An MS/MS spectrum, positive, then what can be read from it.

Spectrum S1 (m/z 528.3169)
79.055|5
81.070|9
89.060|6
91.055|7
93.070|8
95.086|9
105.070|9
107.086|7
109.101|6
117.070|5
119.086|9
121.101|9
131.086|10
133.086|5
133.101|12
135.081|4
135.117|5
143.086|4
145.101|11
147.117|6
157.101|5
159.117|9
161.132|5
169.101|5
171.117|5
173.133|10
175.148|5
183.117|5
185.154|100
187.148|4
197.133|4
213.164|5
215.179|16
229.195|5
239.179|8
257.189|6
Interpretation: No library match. Tentative formulas, best first: C27H46NO9+ (score 0.45, explains 87%). Fragments with one fitting formula: 173.133 C13H17+, 171.117 C13H15+, 169.101 C13H13+, 159.117 C12H15+, 157.101 C12H13+, 147.117 C11H15+, 135.117 C10H15+, 131.086 C10H11+, 119.086 C9H11+, 109.101 C8H13+, 107.086 C8H11+, 105.070 C8H9+, 91.055 C7H7+, 81.070 C6H9+. RT = 9.6 min

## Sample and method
Source given for the study: environmental samples
MS platform: Q Exactive
Preparation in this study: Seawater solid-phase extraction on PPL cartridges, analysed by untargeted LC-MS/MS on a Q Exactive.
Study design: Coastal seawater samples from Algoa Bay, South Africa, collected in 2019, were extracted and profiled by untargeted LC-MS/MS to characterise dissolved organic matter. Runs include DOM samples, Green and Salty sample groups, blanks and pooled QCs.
Extract: PPL solid-phase extraction
Material: coastal sea water DOM
Project: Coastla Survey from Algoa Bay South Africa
